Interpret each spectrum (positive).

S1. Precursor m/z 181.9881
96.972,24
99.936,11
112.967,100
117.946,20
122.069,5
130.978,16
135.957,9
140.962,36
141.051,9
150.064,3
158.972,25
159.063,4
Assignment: Reads as inorganic or metal-containing ion. Estimated probability 0.80. tR 0.6 min.

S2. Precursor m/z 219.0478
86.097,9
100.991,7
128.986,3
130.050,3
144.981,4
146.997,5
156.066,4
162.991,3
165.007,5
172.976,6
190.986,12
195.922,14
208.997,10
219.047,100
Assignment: Unassigned. tR 0.7 min.

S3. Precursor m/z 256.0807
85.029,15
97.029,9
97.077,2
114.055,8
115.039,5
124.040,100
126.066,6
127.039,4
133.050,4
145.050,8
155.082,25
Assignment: Tentatively ribosylnicotinic acid, O=C([O-])c1ccc[n+](C2OC(CO)C(O)C2O)c1 (C11H13NO6, [M+H]+). Estimated probability 0.69. tR 0.8 min.
Peaks:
  85.029 C4H5O2+ loss of C7H9NO4
  97.029 C5H5O2+ loss of C6H9NO4
  114.055 C5H8NO2+ loss of C6H6O4
  115.039 C5H7O3+ loss of C6H7NO3
  124.040 C6H6NO2+ loss of C5H8O4
  133.050 C5H9O4+ loss of C6H5NO2
  145.050 C6H9O4+ loss of C5H5NO2
Chance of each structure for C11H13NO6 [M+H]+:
  ribosylnicotinic acid, O=C([O-])c1ccc[n+](C2OC(CO)C(O)C2O)c1 (0.69)
  O=C([O-])c1ccc[n+](C2OCC(O)C(O)C2O)c1 (0.06)
  other (0.25)

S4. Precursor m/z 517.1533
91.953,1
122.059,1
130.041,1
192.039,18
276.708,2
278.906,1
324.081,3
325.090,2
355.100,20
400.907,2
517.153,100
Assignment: Tentatively COc1cc(OC2OC(CO)C(O)C(O)C2O)cc(OC)c1OC1OC(CO)C(O)C(O)C1O or a related isomer (C20H30O14, [M+Na]+). Likely class: Organooxygen compounds. Estimated probability 0.65. tR 0.9 min.
Peaks:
  192.039 C8H9NaO4+•
  324.081 C13H17NaO8+•
  325.090 C13H18NaO8+ loss of C7H12O6
  355.100 C14H20NaO9+ loss of C6H10O5
  517.153 C20H30NaO14+ (precursor)
Chance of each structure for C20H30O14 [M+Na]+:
  COc1cc(OC2OC(CO)C(O)C(O)C2O)cc(OC)c1OC1OC(CO)C(O)C(O)C1O (0.65)
  other (0.35)

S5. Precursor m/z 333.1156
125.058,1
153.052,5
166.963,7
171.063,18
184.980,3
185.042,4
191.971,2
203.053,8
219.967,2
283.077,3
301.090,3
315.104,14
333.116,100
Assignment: Likely formula C12H22O9 ([M+Na]+, ion C12H22NaO9+). Estimated probability 0.80. tR 0.9 min.
Peaks:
  125.058 C5H10NaO2+
  153.052 C6H10NaO3+ loss of C6H12O6
  171.063 C6H12NaO4+ loss of C6H10O5
  185.042 C6H10NaO5+ loss of C6H12O4
  203.053 C6H12NaO6+ loss of C6H10O3
  301.090 C11H18NaO8+ loss of CH4O
  333.116 C12H22NaO9+ (precursor)
Chance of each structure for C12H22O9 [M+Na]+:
  CC1OC(OC2C(O)C(O)OC(CO)C2O)C(O)CC1O (0.10)
  OCC1CCC(O)C(OC2OC(CO)C(O)C(O)C2O)O1 (0.07)
  other (0.83)

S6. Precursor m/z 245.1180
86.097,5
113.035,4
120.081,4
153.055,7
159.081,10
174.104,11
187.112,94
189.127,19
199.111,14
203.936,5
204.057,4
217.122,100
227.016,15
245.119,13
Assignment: Ion formula probably C15H17O3+. Estimated probability 0.80. tR 1.0 min.
Peaks:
  153.055 C8H9O3+ loss of C7H8
  159.081 C11H11O+ loss of C4H6O2
  174.104 C12H14O+•
  187.112 C13H15O+ loss of C2H2O2
  189.127 C13H17O+ loss of C2O2
  199.111 C14H15O+ loss of CH2O2
  217.122 C14H17O2+ loss of CO
  245.119 C15H17O3+ (precursor)

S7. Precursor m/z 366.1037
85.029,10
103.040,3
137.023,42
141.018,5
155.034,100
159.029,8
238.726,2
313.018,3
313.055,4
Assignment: Candidate ion formulas, none certain: C13H20NO11+ (score 0.52, explains 69%); C14H24NO6S2+ (score 0.31, explains 69%). Assuming C13H20NO11+: fragments: 159.029 C6H7O5+, 155.034 C7H7O4+, 141.018 C6H5O4+, 137.023 C7H5O3+, 85.029 C4H5O2+. tR 1.1 min.

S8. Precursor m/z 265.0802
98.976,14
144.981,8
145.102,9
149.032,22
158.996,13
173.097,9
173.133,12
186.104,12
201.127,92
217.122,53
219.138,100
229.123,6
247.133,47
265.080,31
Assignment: Ion formula probably C10H14N2NaO5+. A better scan would help confirm this. Some main peaks are unassigned, so the spectrum may be mixed. tR 1.3 min.

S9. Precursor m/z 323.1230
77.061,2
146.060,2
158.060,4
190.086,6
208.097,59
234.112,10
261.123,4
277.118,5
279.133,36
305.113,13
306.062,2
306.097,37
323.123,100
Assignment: Likely formula C15H18N2O6 ([M+H]+, ion C15H19N2O6+). Likely class: Carboxylic acids and derivatives. Estimated probability 0.72. tR 1.3 min.
Peaks:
  158.060 C10H8NO+ loss of C5H11NO5
  190.086 C11H12NO2+ loss of C4H7NO4
  208.097 C11H14NO3+ loss of C4H5NO3
  261.123 C14H17N2O3+ loss of CH2O3
  277.118 C14H17N2O4+ loss of CH2O2
  305.113 C15H17N2O5+ loss of H2O
  306.097 C15H16NO6+ loss of NH3
  323.123 C15H19N2O6+ (precursor)

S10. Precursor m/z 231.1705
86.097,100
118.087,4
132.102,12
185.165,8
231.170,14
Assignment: Tentatively H-Ile-Val-OH, CCC(C)C(N)C(=O)NC(C(=O)O)C(C)C or a related isomer (C11H22N2O3, [M+H]+). Estimated probability 0.51. tR 1.4 min.
Peaks:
  86.097 C5H12N+ loss of C6H11NO3
  132.102 C6H14NO2+ loss of C5H9NO
  185.165 C10H21N2O+ loss of CH2O2
  231.170 C11H23N2O3+ (precursor)
Chance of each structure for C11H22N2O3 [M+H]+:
  H-Ile-Val-OH, CCC(C)C(N)C(=O)NC(C(=O)O)C(C)C (0.51)
  Leucylvaline, CC(C)CC(N)C(=O)NC(C(=O)O)C(C)C (0.06)
  other (0.43)

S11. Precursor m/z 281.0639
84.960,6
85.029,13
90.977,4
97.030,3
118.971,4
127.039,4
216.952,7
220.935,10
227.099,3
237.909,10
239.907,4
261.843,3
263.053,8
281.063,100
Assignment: Ion formula probably C11H14NaO7+. A better scan would help confirm this. tR 1.6 min.

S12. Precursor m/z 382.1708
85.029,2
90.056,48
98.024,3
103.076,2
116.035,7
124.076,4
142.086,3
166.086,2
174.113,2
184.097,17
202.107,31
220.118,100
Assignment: Tentatively CC(C)(COC1OC(CO)C(O)C(O)C1O)C(O)C(=O)NCCC(=O)O or a related isomer (C15H27NO10, [M+H]+). Estimated probability 0.68. tR 1.8 min.
Peaks:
  90.056 C3H8NO2+
  116.035 C4H6NO3+
  124.076 C7H10NO+
  184.097 C9H14NO3+ loss of C6H14O7
  202.107 C9H16NO4+ loss of C6H12O6
  220.118 C9H18NO5+ loss of C6H10O5
Chance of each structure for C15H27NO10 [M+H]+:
  CC(C)(COC1OC(CO)C(O)C(O)C1O)C(O)C(=O)NCCC(=O)O (0.23)
  other (0.77)

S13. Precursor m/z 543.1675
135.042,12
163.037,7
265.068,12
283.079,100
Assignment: Candidate ion formulas, none certain: C22H32NaO14+ (score 0.34, explains 90%). tR 2.3 min.

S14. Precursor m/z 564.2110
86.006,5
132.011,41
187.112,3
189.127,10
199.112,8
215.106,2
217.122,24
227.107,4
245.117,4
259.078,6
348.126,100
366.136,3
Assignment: Candidate ion formulas, none certain: C24H38NO12S+ (score 0.08, explains 98%). tR 2.5 min.

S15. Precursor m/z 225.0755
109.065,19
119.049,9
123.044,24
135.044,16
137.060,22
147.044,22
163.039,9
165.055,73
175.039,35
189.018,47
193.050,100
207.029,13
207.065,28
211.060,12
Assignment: Likely formula C11H12O5 ([M+H]+, ion C11H13O5+). Estimated probability 0.84. tR 2.5 min.
Peaks:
  109.065 C7H9O+ loss of C4H4O4
  119.049 C8H7O+ loss of C3H6O4
  123.044 C7H7O2+ loss of C4H6O3
  135.044 C8H7O2+ loss of C3H6O3
  137.060 C8H9O2+ loss of C3H4O3
  147.044 C9H7O2+ loss of C2H6O3
  163.039 C9H7O3+ loss of C2H6O2
  165.055 C9H9O3+ loss of C2H4O2
  175.039 C10H7O3+ loss of CH6O2
  193.050 C10H9O4+ loss of CH4O
  207.065 C11H11O4+ loss of H2O
  211.060 C10H11O5+ loss of CH2
Chance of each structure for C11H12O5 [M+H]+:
  COC1OC(=O)c2c(O)c(C)c(O)c(C)c21 (in silico) (0.07)
  COC(=O)C1=COC2OCC34OC3CC1C24 (0.06)
  COC(=O)c1c(C)cc(=O)c(O)c(O)c1C (0.04)
  other (0.83)

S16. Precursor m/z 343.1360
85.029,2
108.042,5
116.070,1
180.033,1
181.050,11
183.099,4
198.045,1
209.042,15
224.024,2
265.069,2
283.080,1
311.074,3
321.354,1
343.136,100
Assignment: Ion formula probably C14H24NaO8+. Estimated probability 0.74. tR 2.6 min.
Peaks:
  85.029 C4H5O2+
  181.050 C9H9O4+ loss of C5H15NaO4
  183.099 C8H16NaO3+ loss of C6H8O5
  209.042 C8H10NaO5+ loss of C6H14O3
  283.080 C11H16NaO7+ loss of C3H8O
  343.136 C14H24NaO8+ (precursor)

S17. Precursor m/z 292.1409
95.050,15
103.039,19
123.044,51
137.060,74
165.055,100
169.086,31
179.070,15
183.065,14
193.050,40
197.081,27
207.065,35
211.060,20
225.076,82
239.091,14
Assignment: By mass alone: 103.039 C4H7O3+, 95.050 C6H7O+. tR 2.7 min.

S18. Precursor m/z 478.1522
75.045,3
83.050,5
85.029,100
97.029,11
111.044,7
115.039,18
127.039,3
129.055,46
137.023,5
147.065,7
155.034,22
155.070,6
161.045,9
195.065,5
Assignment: Reads as magnesium adduct ion (MgC15H33NO12Cl+). Estimated probability 0.56. tR 2.8 min.

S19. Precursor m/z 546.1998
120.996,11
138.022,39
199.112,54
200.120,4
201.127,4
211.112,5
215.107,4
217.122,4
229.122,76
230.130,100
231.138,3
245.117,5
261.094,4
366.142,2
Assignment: Candidate ion formulas, none certain: C24H36NO11S+ (score 0.81, explains 96%). Assuming C24H36NO11S+: peaks explained: 245.117 C15H17O3+, 229.122 C15H17O2+, 211.112 C15H15O+, 199.112 C14H15O+, 120.996 C3H5O3S+. tR 2.8 min.

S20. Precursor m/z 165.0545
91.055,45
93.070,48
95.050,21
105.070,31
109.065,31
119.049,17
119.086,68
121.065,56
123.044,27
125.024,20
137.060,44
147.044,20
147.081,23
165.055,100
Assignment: Composition C9H9O3+; not identified further. May be an in-source fragment. Estimated probability 1.00. tR 2.8 min.
Peaks:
  91.055 C7H7+ loss of C2H2O3
  93.070 C7H9+ loss of C2O3
  95.050 C6H7O+ loss of C3H2O2
  109.065 C7H9O+ loss of C2O2
  119.049 C8H7O+ loss of CH2O2
  121.065 C8H9O+ loss of CO2
  123.044 C7H7O2+ loss of C2H2O
  125.024 C6H5O3+ loss of C3H4
  137.060 C8H9O2+ loss of CO
  147.044 C9H7O2+ loss of H2O
  165.055 C9H9O3+ (precursor)

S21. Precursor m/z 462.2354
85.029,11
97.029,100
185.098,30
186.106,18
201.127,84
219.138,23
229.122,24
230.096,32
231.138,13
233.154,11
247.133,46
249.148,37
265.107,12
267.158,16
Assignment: By mass alone: 97.029 C5H5O2+, 85.029 C4H5O2+. tR 2.8 min.

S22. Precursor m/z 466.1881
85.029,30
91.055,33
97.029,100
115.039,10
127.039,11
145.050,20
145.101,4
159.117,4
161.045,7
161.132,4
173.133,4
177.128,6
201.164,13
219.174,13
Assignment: By mass alone: 161.045 C6H9O5+, 127.039 C6H7O3+, 115.039 C5H7O3+, 97.029 C5H5O2+, 91.055 C7H7+, 85.029 C4H5O2+. Candidate ion formulas, none certain: C23H32NO7S+ (score 0.21, explains 100%). tR 2.8 min.

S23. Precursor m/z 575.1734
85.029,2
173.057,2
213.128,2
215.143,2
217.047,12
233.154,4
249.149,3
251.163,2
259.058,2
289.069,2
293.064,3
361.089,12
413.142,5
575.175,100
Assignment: Ion formula probably C26H32NaO13+. Another ion of the same compound would help confirm this. Estimated probability 0.62. tR 3.0 min.
Peaks:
  85.029 C4H5O2+
  173.057 C9H10NaO2+
  213.128 C15H17O+
  215.143 C15H19O+
  217.047 C10H10NaO4+
  233.154 C15H21O2+
  249.149 C15H21O3+
  251.163 C13H24NaO3+
  259.058 C12H12NaO5+
  289.069 C13H14NaO6+
  293.064 C12H14NaO7+
  361.089 C16H18NaO8+
  413.142 C17H26NaO10+ loss of C9H6O3
  575.175 C26H32NaO13+ (precursor)

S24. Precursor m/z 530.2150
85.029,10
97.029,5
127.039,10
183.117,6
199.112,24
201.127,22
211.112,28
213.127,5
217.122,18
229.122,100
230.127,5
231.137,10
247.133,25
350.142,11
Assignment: By mass alone: 127.039 C6H7O3+, 85.029 C4H5O2+. tR 3.0 min.

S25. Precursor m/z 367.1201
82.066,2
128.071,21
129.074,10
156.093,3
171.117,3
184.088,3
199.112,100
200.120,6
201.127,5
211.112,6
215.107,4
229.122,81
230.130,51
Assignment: By mass alone: 128.071 C6H10NO2+. Candidate ion formulas, none certain: C20H20N2O3P+ (score 0.43, explains 93%); C21H20ClN2O2+ (score 0.09, explains 93%). tR 3.0 min.

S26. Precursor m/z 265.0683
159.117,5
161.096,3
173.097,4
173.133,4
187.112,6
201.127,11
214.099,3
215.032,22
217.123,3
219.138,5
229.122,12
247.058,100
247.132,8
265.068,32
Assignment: Likely formula C11H14O6 ([M+Na]+, ion C11H14NaO6+). A better scan would help confirm this. Estimated probability 0.91. tR 3.0 min.
Peaks:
  247.058 C11H12NaO5+ loss of H2O
  265.068 C11H14NaO6+ (precursor)
Chance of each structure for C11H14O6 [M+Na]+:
  COC(=O)C1=COC(O)C2C(C)=CC(O)C12O (0.08)
  COC(=O)C1=COC(O)C2C(CO)=CCC12O (in silico) (0.04)
  other (0.88)

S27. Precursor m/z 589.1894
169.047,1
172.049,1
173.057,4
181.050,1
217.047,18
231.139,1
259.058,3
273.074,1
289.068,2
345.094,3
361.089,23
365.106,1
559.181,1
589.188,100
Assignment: Likely formula C27H34O13 ([M+Na]+, ion C27H34NaO13+). Estimated probability 0.79. tR 3.0 min.
Peaks:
  173.057 C9H10NaO2+
  181.050 C9H9O4+
  217.047 C10H10NaO4+
  259.058 C12H12NaO5+
  273.074 C13H14NaO5+
  289.068 C13H14NaO6+
  345.094 C16H18NaO7+
  361.089 C16H18NaO8+
  559.181 C26H32NaO12+ loss of CH2O
  589.188 C27H34NaO13+ (precursor)

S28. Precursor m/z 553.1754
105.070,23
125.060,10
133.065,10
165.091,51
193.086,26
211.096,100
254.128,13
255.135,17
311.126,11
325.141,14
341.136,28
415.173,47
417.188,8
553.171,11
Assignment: By mass alone: 125.060 C7H9O2+, 105.070 C8H9+. Candidate ion formulas, none certain: C27H29N4O7S+ (score 0.09, explains 100%). tR 3.1 min.

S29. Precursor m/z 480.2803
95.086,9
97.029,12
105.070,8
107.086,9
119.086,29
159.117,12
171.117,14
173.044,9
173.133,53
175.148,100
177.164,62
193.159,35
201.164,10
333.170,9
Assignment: Ion formula probably C22H42NO10+. Estimated probability 0.69. tR 3.2 min.
Peaks:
  95.086 C7H11+
  97.029 C5H5O2+
  105.070 C8H9+
  107.086 C8H11+
  119.086 C9H11+
  159.117 C12H15+
  171.117 C13H15+
  173.044 C7H9O5+
  173.133 C13H17+
  175.148 C13H19+
  177.164 C13H21+
  193.159 C13H21O+
  201.164 C15H21+
  333.170 C19H25O5+ loss of C3H17NO5

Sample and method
Organism or sample type: Stachytarpheta cayennensis
MS platform: Q Exactive
Preparation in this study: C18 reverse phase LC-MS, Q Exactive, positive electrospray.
Material: plant
Latitude and longitude as deposited: 21.63 N, 158.04 W
Method: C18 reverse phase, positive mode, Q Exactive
Extract: methanol-water (4:1)
Dataset: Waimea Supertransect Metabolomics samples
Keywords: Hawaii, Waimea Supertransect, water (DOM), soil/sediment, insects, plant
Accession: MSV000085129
